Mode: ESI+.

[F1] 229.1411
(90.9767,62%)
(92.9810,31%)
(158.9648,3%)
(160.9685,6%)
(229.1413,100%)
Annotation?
Reads as inorganic or metal-containing ion. Observed at 0.6 min.

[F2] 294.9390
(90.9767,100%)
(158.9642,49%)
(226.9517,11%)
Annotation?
Reads as inorganic or metal-containing ion. Observed at 0.6 min.

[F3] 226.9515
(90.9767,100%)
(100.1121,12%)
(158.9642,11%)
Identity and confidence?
Reads as inorganic or metal-containing ion. Observed at 0.6 min.

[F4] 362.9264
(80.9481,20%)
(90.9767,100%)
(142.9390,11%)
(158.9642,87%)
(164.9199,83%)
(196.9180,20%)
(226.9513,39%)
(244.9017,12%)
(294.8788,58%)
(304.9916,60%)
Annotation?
Reads as inorganic or metal-containing ion. Observed at 0.6 min.

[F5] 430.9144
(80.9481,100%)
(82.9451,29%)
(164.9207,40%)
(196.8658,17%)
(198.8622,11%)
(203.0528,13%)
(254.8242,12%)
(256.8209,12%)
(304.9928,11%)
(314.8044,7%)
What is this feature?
Reads as inorganic or metal-containing ion. Observed at 0.6 min.

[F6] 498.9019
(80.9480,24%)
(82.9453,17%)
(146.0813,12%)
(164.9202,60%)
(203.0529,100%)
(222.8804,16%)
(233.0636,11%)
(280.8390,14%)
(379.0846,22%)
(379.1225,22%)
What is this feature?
Reads as inorganic or metal-containing ion. A better scan would help confirm this. Observed at 0.6 min.

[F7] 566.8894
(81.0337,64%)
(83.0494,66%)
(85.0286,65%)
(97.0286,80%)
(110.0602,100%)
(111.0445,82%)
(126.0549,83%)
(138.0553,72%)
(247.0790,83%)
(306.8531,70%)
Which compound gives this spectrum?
Reads as inorganic or metal-containing ion. A better scan would help confirm this. Observed at 0.6 min.

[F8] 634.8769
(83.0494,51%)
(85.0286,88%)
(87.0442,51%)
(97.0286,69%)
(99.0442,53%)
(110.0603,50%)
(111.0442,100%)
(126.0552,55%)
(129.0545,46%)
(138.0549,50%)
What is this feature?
Reads as inorganic or metal-containing ion. A better scan would help confirm this. Observed at 0.6 min.

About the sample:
Source given for the study: environmental samples
MS platform: Q Exactive
Study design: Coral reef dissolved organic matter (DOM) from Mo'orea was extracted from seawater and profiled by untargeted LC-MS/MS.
Setting: coral reef, Mo'orea
Method: Q Exactive LC-MS/MS, PPL extract
Material: seawater DOM (PPL extract)
Project: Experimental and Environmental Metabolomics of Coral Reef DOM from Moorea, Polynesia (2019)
